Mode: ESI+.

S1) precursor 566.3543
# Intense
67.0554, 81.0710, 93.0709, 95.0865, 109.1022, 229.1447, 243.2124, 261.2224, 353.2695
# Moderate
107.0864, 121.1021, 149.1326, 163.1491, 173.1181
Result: C27H52NO11+; most likely C27H48O11 as [M+NH4]+. No structure assigned. A better scan would help confirm this. tR 3.9 min.
Fragment ions: m/z 67.0554 C5H7+; m/z 81.0710 C6H9+; m/z 93.0709 C7H9+; m/z 95.0865 C7H11+; m/z 107.0864 C8H11+; m/z 109.1022 C8H13+; m/z 121.1021 C9H13+; m/z 149.1326 C11H17+; m/z 163.1491 C12H19+; m/z 173.1181 C9H17O3+; m/z 229.1447 C12H21O4+; m/z 243.2124 C18H27+; m/z 261.2224 C18H29O+; m/z 353.2695 C21H37O4+

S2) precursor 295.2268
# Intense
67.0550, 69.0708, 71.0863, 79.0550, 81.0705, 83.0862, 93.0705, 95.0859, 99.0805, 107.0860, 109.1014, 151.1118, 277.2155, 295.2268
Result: Composition C18H31O3+; not identified further. tR 3.8 min.
Fragment ions: m/z 67.0550 C5H7+; m/z 69.0708 C5H9+; m/z 71.0863 C5H11+; m/z 79.0550 C6H7+; m/z 81.0705 C6H9+; m/z 83.0862 C6H11+; m/z 93.0705 C7H9+; m/z 95.0859 C7H11+; m/z 99.0805 C6H11O+; m/z 107.0860 C8H11+; m/z 109.1014 C8H13+; m/z 151.1118 C10H15O+; m/z 295.2268 C18H31O3+ (precursor)

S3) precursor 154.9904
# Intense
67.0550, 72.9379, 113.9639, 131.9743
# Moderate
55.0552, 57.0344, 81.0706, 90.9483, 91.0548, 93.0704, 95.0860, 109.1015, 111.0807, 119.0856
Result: Reads as iron adduct ion (FeC4H7N2O+). tR 3.7 min.

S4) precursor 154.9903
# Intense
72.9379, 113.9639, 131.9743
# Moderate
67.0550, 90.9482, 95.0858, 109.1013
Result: Likely inorganic or metal-containing ion. tR 3.7 min.

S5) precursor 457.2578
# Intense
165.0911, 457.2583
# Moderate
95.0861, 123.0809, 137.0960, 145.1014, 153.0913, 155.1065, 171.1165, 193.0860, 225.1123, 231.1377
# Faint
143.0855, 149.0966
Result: Ranked ion formulas (unconfirmed): C27H37O6+ (94% of fragment height); C20H42O9P+ (94% of fragment height). If C27H37O6+: assigned ions: 231.1377 C15H19O2+, 225.1123 C12H17O4+, 193.0860 C11H13O3+, 165.0911 C10H13O2+, 155.1065 C9H15O2+, 153.0913 C9H13O2+, 149.0966 C10H13O+, 145.1014 C11H13+, 143.0855 C11H11+, 137.0960 C9H13O+, 123.0809 C8H11O+, 95.0861 C7H11+. tR 3.8 min.

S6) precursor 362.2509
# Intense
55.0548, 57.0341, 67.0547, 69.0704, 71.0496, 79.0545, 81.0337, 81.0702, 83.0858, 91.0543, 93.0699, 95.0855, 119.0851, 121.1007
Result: C18H36NO6+; most likely C18H32O6 as [M+NH4]+. No structure assigned. tR 3.8 min.
Fragment ions: m/z 55.0548 C4H7+; m/z 57.0341 C3H5O+; m/z 67.0547 C5H7+; m/z 69.0704 C5H9+; m/z 71.0496 C4H7O+; m/z 79.0545 C6H7+; m/z 81.0337 C5H5O+; m/z 81.0702 C6H9+; m/z 83.0858 C6H11+; m/z 91.0543 C7H7+; m/z 93.0699 C7H9+; m/z 95.0855 C7H11+; m/z 119.0851 C9H11+; m/z 121.1007 C9H13+

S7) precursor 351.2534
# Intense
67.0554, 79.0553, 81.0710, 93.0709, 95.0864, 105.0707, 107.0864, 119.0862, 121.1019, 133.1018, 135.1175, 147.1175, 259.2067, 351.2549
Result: C21H35O4+; most likely C21H34O4 as [M+H]+. No structure assigned. tR 3.9 min.
Fragment ions: m/z 67.0554 C5H7+; m/z 79.0553 C6H7+; m/z 81.0710 C6H9+; m/z 93.0709 C7H9+; m/z 95.0864 C7H11+; m/z 105.0707 C8H9+; m/z 107.0864 C8H11+; m/z 119.0862 C9H11+; m/z 121.1019 C9H13+; m/z 133.1018 C10H13+; m/z 135.1175 C10H15+; m/z 147.1175 C11H15+; m/z 259.2067 C18H27O+ (loss of C3H8O3); m/z 351.2549 C21H35O4+ (precursor)

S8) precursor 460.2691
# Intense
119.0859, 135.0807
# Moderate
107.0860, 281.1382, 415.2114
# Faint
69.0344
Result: Ranked ion formulas (unconfirmed): C26H38NO6+ (100% of fragment height). If C26H38NO6+: fragment formulas: 415.2114 C24H31O6+, 281.1382 C15H21O5+, 135.0807 C9H11O+, 119.0859 C9H11+, 107.0860 C8H11+, 69.0344 C4H5O+. Precursor loses C2H7N to 415.2114. tR 3.7 min.

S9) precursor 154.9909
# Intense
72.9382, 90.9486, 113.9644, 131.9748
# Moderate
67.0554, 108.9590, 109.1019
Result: Likely inorganic or metal-containing ion. tR 4.0 min.

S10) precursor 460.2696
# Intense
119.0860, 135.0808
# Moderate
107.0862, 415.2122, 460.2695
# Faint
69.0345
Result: Best ion formula, uncertain: C26H38NO6+. A better scan would help confirm this. tR 3.9 min.
Fragment ions: m/z 69.0345 C4H5O+; m/z 107.0862 C8H11+; m/z 119.0860 C9H11+; m/z 135.0808 C9H11O+; m/z 415.2122 C24H31O6+ (loss of C2H7N); m/z 460.2695 C26H38NO6+ (precursor)

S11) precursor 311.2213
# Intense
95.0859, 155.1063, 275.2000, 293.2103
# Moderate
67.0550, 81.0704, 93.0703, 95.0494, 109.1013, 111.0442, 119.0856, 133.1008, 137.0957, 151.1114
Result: Composition C18H31O4+; not identified further. tR 3.7 min.
Fragment ions: m/z 67.0550 C5H7+; m/z 81.0704 C6H9+; m/z 93.0703 C7H9+; m/z 95.0494 C6H7O+; m/z 95.0859 C7H11+; m/z 109.1013 C8H13+; m/z 111.0442 C6H7O2+; m/z 119.0856 C9H11+; m/z 133.1008 C10H13+; m/z 137.0957 C9H13O+

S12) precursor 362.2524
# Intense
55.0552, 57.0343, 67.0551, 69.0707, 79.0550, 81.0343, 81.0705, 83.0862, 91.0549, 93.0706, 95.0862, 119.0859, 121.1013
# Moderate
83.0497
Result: C18H36NO6+; most likely C18H32O6 as [M+NH4]+. No structure assigned. tR 3.8 min.
Fragment ions: m/z 55.0552 C4H7+; m/z 57.0343 C3H5O+; m/z 67.0551 C5H7+; m/z 69.0707 C5H9+; m/z 79.0550 C6H7+; m/z 81.0343 C5H5O+; m/z 81.0705 C6H9+; m/z 83.0497 C5H7O+; m/z 83.0862 C6H11+; m/z 91.0549 C7H7+; m/z 93.0706 C7H9+; m/z 95.0862 C7H11+; m/z 119.0859 C9H11+; m/z 121.1013 C9H13+

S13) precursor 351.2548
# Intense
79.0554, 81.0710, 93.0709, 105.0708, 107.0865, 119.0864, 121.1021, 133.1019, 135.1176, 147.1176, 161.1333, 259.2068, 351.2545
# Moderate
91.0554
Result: C21H35O4+; most likely C21H34O4 as [M+H]+. No structure assigned. tR 4.0 min.
Fragment ions: m/z 79.0554 C6H7+; m/z 81.0710 C6H9+; m/z 91.0554 C7H7+; m/z 93.0709 C7H9+; m/z 105.0708 C8H9+; m/z 107.0865 C8H11+; m/z 119.0864 C9H11+; m/z 121.1021 C9H13+; m/z 133.1019 C10H13+; m/z 135.1176 C10H15+; m/z 147.1176 C11H15+; m/z 161.1333 C12H17+; m/z 259.2068 C18H27O+ (loss of C3H8O3); m/z 351.2545 C21H35O4+ (precursor)

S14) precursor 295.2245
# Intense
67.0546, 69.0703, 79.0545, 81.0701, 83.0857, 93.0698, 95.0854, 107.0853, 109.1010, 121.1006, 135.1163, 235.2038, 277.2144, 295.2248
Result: Precursor loses H2O to 277.2144, C2H4O2 to 235.2038. By mass alone: 95.0854 C7H11+, 93.0698 C7H9+, 83.0857 C6H11+, 81.0701 C6H9+, 79.0545 C6H7+, 69.0703 C5H9+, 67.0546 C5H7+. tR 3.8 min.

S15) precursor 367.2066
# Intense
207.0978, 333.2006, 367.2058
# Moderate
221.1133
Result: Ranked ion formulas (unconfirmed): C15H31N2O8+ (67% of fragment height). tR 3.8 min.

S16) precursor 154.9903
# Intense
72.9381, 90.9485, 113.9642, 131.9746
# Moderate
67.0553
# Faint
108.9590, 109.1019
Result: Likely inorganic or metal-containing ion. tR 3.9 min.

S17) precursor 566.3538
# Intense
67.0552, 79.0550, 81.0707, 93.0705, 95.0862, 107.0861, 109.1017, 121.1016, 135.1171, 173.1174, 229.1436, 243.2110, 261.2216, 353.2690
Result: C27H52NO11+; most likely C27H48O11 as [M+NH4]+. No structure assigned. A better scan would help confirm this. tR 3.9 min.
Fragment ions: m/z 67.0552 C5H7+; m/z 79.0550 C6H7+; m/z 81.0707 C6H9+; m/z 93.0705 C7H9+; m/z 95.0862 C7H11+; m/z 107.0861 C8H11+; m/z 109.1017 C8H13+; m/z 121.1016 C9H13+; m/z 135.1171 C10H15+; m/z 173.1174 C9H17O3+; m/z 229.1436 C12H21O4+; m/z 243.2110 C18H27+; m/z 261.2216 C18H29O+; m/z 353.2690 C21H37O4+

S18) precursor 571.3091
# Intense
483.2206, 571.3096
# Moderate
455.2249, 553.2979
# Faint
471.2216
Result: C27H48NaO11+; most likely C27H48O11 as [M+Na]+. No structure assigned. Another ion of the same compound would help confirm this. tR 3.9 min.
Fragment ions: m/z 455.2249 C21H36NaO9+; m/z 471.2216 C21H36NaO10+; m/z 483.2206 C22H36NaO10+ (loss of C5H12O); m/z 553.2979 C27H46NaO10+ (loss of H2O); m/z 571.3096 C27H48NaO11+ (precursor)

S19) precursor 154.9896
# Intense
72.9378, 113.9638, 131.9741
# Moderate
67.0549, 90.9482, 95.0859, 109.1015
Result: Likely inorganic or metal-containing ion. tR 3.8 min.

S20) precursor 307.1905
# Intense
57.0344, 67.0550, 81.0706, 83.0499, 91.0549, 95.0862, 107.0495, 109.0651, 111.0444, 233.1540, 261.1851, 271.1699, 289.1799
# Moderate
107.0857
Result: Tentatively the lipid FA 18:5;O2 (C18H26O4, [M+H]+). tR 3.9 min.
Fragment ions: m/z 57.0344 C3H5O+; m/z 67.0550 C5H7+; m/z 81.0706 C6H9+; m/z 83.0499 C5H7O+; m/z 91.0549 C7H7+; m/z 95.0862 C7H11+; m/z 107.0495 C7H7O+; m/z 107.0857 C8H11+; m/z 109.0651 C7H9O+; m/z 111.0444 C6H7O2+; m/z 233.1540 C15H21O2+ (loss of C3H6O2); m/z 261.1851 C17H25O2+ (loss of CH2O2); m/z 271.1699 C18H23O2+ (loss of 2 H2O); m/z 289.1799 C18H25O3+ (loss of H2O)

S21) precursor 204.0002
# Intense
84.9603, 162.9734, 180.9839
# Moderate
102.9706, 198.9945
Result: Likely inorganic or metal-containing ion. tR 3.9 min.

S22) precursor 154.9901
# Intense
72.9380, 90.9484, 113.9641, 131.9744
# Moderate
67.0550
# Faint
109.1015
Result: Likely inorganic or metal-containing ion. tR 3.9 min.

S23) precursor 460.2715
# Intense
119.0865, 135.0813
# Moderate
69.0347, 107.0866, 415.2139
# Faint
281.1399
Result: Best ion formula, uncertain: C26H38NO6+. A better scan would help confirm this. tR 4.0 min.
Fragment ions: m/z 69.0347 C4H5O+; m/z 107.0866 C8H11+; m/z 119.0865 C9H11+; m/z 135.0813 C9H11O+; m/z 281.1399 C15H21O5+; m/z 415.2139 C24H31O6+ (loss of C2H7N)

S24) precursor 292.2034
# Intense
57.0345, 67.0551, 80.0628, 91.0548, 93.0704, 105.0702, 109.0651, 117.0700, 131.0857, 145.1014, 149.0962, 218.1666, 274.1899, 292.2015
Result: Ranked ion formulas (unconfirmed): C16H26N3O2+ (95% of fragment height). By mass alone: 145.1014 C11H13+, 131.0857 C10H11+, 117.0700 C9H9+, 105.0702 C8H9+, 93.0704 C7H9+, 91.0548 C7H7+, 67.0551 C5H7+, 57.0345 C3H5O+. tR 3.6 min.

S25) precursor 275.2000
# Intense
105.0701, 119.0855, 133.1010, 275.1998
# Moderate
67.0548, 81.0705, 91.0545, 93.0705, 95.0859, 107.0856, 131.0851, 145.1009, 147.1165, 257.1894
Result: Ranked ion formulas (unconfirmed): C18H27O2+ (78% of fragment height). If C18H27O2+: fragment formulas: 145.1009 C11H13+, 133.1010 C10H13+, 119.0855 C9H11+, 107.0856 C8H11+, 105.0701 C8H9+, 95.0859 C7H11+, 93.0705 C7H9+, 91.0545 C7H7+, 81.0705 C6H9+, 67.0548 C5H7+. Precursor loses H2O to 257.1894. tR 3.8 min.

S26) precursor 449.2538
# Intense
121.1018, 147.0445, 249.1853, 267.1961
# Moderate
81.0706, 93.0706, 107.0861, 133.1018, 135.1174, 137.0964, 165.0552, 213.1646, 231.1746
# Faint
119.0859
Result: C25H37O7+; most likely C25H36O7 as [M+H]+. No structure assigned. tR 3.9 min.
Fragment ions: m/z 81.0706 C6H9+; m/z 93.0706 C7H9+; m/z 107.0861 C8H11+; m/z 119.0859 C9H11+; m/z 121.1018 C9H13+; m/z 133.1018 C10H13+; m/z 135.1174 C10H15+; m/z 137.0964 C9H13O+; m/z 147.0445 C9H7O2+; m/z 165.0552 C9H9O3+; m/z 213.1646 C16H21+; m/z 231.1746 C16H23O+; m/z 249.1853 C16H25O2+; m/z 267.1961 C16H27O3+

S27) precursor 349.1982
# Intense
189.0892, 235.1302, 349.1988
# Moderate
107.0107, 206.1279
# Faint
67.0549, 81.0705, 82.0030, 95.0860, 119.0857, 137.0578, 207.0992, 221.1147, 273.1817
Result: C18H30NaO5+; most likely C18H30O5 as [M+Na]+. No structure assigned. A better scan would help confirm this. tR 3.9 min.
Fragment ions: m/z 67.0549 C5H7+; m/z 81.0705 C6H9+; m/z 95.0860 C7H11+; m/z 107.0107 C4H4NaO2+; m/z 119.0857 C9H11+; m/z 137.0578 C6H10NaO2+; m/z 189.0892 C10H14NaO2+; m/z 207.0992 C10H16NaO3+; m/z 221.1147 C11H18NaO3+; m/z 235.1302 C12H20NaO3+; m/z 349.1988 C18H30NaO5+ (precursor)

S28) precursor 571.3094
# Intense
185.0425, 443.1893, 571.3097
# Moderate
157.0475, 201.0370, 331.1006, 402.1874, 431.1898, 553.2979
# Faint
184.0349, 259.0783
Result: C27H48NaO11+; most likely C27H48O11 as [M+Na]+. No structure assigned. Another ion of the same compound would help confirm this. tR 3.9 min.
Fragment ions: m/z 157.0475 C5H10NaO4+; m/z 185.0425 C6H10NaO5+; m/z 201.0370 C6H10NaO6+; m/z 331.1006 C12H20NaO9+; m/z 431.1898 C18H32NaO10+; m/z 443.1893 C19H32NaO10+; m/z 553.2979 C27H46NaO10+ (loss of H2O); m/z 571.3097 C27H48NaO11+ (precursor)

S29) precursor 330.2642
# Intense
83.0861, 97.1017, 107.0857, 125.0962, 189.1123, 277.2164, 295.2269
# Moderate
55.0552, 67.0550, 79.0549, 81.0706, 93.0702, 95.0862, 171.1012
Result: C18H36NO4+; most likely C18H32O4 as [M+NH4]+. No structure assigned. Class: Fatty Acyls. tR 3.7 min.
Fragment ions: m/z 55.0552 C4H7+; m/z 67.0550 C5H7+; m/z 79.0549 C6H7+; m/z 81.0706 C6H9+; m/z 83.0861 C6H11+; m/z 93.0702 C7H9+; m/z 95.0862 C7H11+; m/z 97.1017 C7H13+; m/z 107.0857 C8H11+; m/z 125.0962 C8H13O+; m/z 189.1123 C9H17O4+; m/z 277.2164 C18H29O2+ (loss of 2 H2O + NH3); m/z 295.2269 C18H31O3+ (loss of H2O + NH3)
Ranked candidates for C18H32O4 [M+NH4]+: 9-[(Z)-non-2-enoxy]-9-oxononanoic acid, CCCCCCC=CCOC(=O)CCCCCCCC(=O)O: 49%; something else: 51%

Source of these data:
Source: Nuxia coriacea
MS platform: Q Exactive
Method: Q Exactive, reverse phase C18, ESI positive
Extract: ethyl acetate (100%)
Material: leaves
Title: sdiv ecometabolomics toydataset
Repository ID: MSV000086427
